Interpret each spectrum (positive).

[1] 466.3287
LARGE (> 50 %): 292.3008 [C20H38N+] | MEDIUM (15–50 %): 310.3068 [C20H40NO+],293.3044 | SMALL (≤ 15 %): 98.9921,311.3122,155.0143,173.0270,464.3017,294.3130 [C20H40N+],390.2793 [C20H41NO4P+ (C3H8O2 lost)],446.3098,142.0342
Annotation?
Probably LPE O-18:1, C23H48NO6P, as [M+H]+. Estimated probability 0.84. RT 6.1 min.

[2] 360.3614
LARGE (> 50 %): 268.3015 [C18H38N+ (C7H8 lost)],360.3609 [C25H46N+ (precursor)] | MEDIUM (15–50 %): 137.0640,269.3035 | SMALL (≤ 15 %): 147.1181 [C11H15+],277.1873,358.3673,277.1354,295.1841,231.1736,163.1119,358.3366,173.1135,165.0955,175.1177,103.0613,271.0884,110.0769,116.9864,149.0871,136.9944,167.0849
What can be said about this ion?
[M]+ of C25H46N; a weak lead is Cetalkonium, CCCCCCCCCCCCCCCC[N+](C)(C)Cc1ccccc1 or something close to it. Likely class: Benzene and substituted derivatives. Estimated probability 0.58. RT 6.5 min.
Ranked candidates for C25H46N [M]+: Cetalkonium, CCCCCCCCCCCCCCCC[N+](C)(C)Cc1ccccc1, p=0.58 | none of these, p=0.42

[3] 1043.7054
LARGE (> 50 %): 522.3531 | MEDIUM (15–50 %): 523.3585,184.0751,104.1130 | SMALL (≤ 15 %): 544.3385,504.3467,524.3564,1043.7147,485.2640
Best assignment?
Ion formula C52H105N2O14P2+; adduct and structure open. Much of the strong signal is not assigned to this ion. RT 6.1 min.

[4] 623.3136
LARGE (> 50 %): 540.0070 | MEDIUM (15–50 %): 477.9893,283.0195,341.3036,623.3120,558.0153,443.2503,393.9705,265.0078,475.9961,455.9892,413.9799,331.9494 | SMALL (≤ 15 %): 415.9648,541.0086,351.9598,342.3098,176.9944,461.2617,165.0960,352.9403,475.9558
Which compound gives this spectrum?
Ion formula probably C27H53NaO12P+. A better scan would help confirm this. RT 6.6 min.

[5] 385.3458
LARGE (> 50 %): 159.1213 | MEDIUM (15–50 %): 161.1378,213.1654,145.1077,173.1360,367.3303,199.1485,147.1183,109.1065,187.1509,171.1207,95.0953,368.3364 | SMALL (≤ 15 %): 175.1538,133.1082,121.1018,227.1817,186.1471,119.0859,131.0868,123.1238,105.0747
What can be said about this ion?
Ion formula C27H45O+; adduct and structure open. Much of the strong signal is not assigned to this ion. RT 6.6 min.

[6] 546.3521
LARGE (> 50 %): 487.2777 [C23H45NaO7P+ (C3H9N lost)] | MEDIUM (15–50 %): 104.1140,146.9862,488.2847,341.2999 | SMALL (≤ 15 %): 184.0769 [C12H10NO+],546.3481 [C26H54NNaO7P+ (precursor)],105.1185,342.3139,489.2906,443.2585,487.1480
Best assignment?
A weak lead: LPC 18:0, C26H54NO7P, [M+Na]+. Estimated probability 0.51. RT 6.4 min.

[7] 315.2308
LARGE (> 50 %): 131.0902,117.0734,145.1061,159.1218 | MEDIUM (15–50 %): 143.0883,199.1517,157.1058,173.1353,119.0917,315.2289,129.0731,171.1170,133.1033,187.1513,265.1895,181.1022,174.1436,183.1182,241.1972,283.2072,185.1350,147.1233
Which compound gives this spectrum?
Ion formula probably C21H31O2+. This spectrum alone may not be enough to confirm it. Much of the strong signal is not assigned to this ion. RT 6.6 min.

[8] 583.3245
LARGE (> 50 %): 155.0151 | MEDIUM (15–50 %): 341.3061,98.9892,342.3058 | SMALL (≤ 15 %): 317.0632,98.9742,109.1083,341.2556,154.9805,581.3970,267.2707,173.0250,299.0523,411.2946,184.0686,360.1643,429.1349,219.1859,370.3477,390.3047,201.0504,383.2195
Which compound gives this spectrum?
Ion formula probably C27H52O11P+. Another ion of the same compound would help confirm this. Much of the strong signal is not assigned to this ion. RT 6.7 min.

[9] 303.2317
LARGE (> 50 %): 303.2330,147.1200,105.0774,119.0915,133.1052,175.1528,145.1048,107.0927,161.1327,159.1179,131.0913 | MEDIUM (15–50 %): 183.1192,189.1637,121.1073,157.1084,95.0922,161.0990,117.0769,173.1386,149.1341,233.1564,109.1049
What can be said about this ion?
Ion formula C20H31O2+; adduct and structure open. Much of the strong signal is not assigned to this ion. RT 6.9 min.

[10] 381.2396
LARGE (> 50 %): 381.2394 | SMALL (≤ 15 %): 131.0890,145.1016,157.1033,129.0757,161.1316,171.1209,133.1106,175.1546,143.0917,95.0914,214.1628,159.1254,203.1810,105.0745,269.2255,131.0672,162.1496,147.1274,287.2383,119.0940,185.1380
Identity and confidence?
Ion formula probably C23H34NaO3+. RT 6.9 min.

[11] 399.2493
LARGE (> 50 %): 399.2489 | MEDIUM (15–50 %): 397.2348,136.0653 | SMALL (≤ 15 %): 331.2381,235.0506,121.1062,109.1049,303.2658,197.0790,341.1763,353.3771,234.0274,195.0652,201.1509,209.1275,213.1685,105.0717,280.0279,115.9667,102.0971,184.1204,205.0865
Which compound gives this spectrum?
Ion formula probably C23H36NaO4+. A better scan would help confirm this. RT 6.5 min.

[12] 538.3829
LARGE (> 50 %): 184.0772 [C12H10NO+] | MEDIUM (15–50 %): 104.1123,538.3895 [C27H57NO7P+ (precursor)] | SMALL (≤ 15 %): 185.0820,125.0022,536.3550,148.0151 [C4H7NO3P+],484.2454,215.9989,117.0755,95.0927,186.0845,181.0273,199.0282,185.0547,98.9923,363.2927,257.0963,245.0252,147.9991,240.1085,152.0202
What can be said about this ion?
Probably PC O-19:0, C27H56NO7P, as [M+H]+. Estimated probability 0.74. RT 6.2 min.

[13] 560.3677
LARGE (> 50 %): 501.2917 [C24H47NaO7P+ (C3H9N lost)] | MEDIUM (15–50 %): 502.3026,104.1128 | SMALL (≤ 15 %): 457.2679 [C22H43NaO6P+],560.3603,503.3021,146.9866
Identity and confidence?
Likely formula C27H56NO7P ([M+Na]+, ion C27H56NNaO7P+). Likely class: Glycerophospholipids. Estimated probability 0.92. RT 6.1 min.

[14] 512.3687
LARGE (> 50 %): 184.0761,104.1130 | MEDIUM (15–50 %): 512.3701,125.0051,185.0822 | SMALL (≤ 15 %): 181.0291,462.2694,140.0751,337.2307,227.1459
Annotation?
Ion formula C25H55NO7P+; adduct and structure open. A better scan would help confirm this. RT 5.8 min.

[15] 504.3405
LARGE (> 50 %): 445.2679 [C21H43NaO6P+ (C3H9N lost)] | MEDIUM (15–50 %): 104.1132,446.2789,443.2491,146.9865 | SMALL (≤ 15 %): 504.3463 [C24H52NNaO6P+ (precursor)],184.0788,444.2508,445.1799,249.1526,125.0105,502.3301,210.0845,109.1084,195.0050,229.1466,130.0868 [C6H12NO2+],171.0030,149.1205,208.0071,346.2393,149.1006
Annotation?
Likely formula C24H52NO6P ([M+Na]+, ion C24H52NNaO6P+). Likely class: Glycerophospholipids. A better scan would help confirm this. Estimated probability 0.74. RT 6.1 min.

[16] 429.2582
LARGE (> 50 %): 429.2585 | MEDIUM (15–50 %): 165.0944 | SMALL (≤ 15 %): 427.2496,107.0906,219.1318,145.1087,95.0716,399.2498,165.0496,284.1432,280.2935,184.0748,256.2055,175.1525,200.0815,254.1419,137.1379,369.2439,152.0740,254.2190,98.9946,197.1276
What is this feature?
Ion formula probably C24H38NaO5+. Another ion of the same compound would help confirm this. RT 5.8 min.

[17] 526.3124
LARGE (> 50 %): 184.0756 [C12H10NO+],341.3038 [C21H41O3+] | MEDIUM (15–50 %): 342.3070 | SMALL (≤ 15 %): 155.0151,173.0237,354.2979 [C21H40NO3+],104.1142,185.0790,98.9910,267.2718,524.3730,125.0042,109.1071,343.3040,258.1085
What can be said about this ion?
A weak lead: LPS 18:0, C24H48NO9P, [M+H]+. Estimated probability 0.57. RT 6.5 min.

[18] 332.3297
LARGE (> 50 %): 240.2707 [C16H34N+ (C7H8 lost)],332.3281 [C23H42N+ (precursor)] | SMALL (≤ 15 %): 241.2739
Which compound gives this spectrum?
[M]+ of C23H42N; a weak lead is Benzyl-dimethyl-tetradecylammonium, CCCCCCCCCCCCCC[N+](C)(C)Cc1ccccc1 or something close to it. Likely class: Benzene and substituted derivatives. Estimated probability 0.58. RT 6.0 min.
Ranked candidates for C23H42N [M]+: Benzyl-dimethyl-tetradecylammonium, CCCCCCCCCCCCCC[N+](C)(C)Cc1ccccc1, p=0.58 | benzyl-dodecyl-diethylazanium, CCCCCCCCCCCC[N+](CC)(CC)Cc1ccccc1, p=0.04 | none of these, p=0.38

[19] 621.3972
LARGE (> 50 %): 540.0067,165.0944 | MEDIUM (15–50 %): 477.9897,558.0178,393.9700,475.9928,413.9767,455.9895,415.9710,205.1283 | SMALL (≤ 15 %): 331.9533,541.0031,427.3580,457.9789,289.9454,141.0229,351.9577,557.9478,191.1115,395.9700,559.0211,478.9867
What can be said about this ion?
Ion formula probably C35H57O9+. A better scan would help confirm this. Much of the strong signal is not assigned to this ion. RT 6.4 min.

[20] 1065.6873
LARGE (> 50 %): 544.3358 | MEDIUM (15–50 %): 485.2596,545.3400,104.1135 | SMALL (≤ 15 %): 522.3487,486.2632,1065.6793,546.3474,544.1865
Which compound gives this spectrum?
Ion formula C52H104N2NaO14P2+; adduct and structure open. Much of the strong signal is not assigned to this ion. RT 6.1 min.

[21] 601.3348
LARGE (> 50 %): 341.3043 [C21H41O3+] | MEDIUM (15–50 %): 342.3074,155.0147 | SMALL (≤ 15 %): 217.0323 [C8H9O7+],98.9895,261.0389,165.0939,173.0229,199.0235 [C8H7O6+]
Best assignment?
Probably LPI 18:0, C27H53O12P, as [M+H]+. Estimated probability 0.76. RT 6.6 min.

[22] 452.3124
LARGE (> 50 %): 280.2987 [C19H38N+] | MEDIUM (15–50 %): 281.3044,298.3051,155.0142 | SMALL (≤ 15 %): 184.0747,378.2752 [C19H41NO4P+ (C3H6O2 lost)],299.3010,434.3074,298.2605,450.3416,280.2399,102.0476,147.1085
Annotation?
Probably LPE O-17:1, C22H46NO6P, as [M+H]+. Estimated probability 0.87. RT 6.2 min.

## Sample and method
Source given for the study: animalia
MS platform: maXis
Preparation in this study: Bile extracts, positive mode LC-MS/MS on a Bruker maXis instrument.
Material: bile
Method: positive mode LC-MS/MS, maXis
Project: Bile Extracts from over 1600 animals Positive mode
Tags: Bile Acids, Animals, Bile Salts
Repository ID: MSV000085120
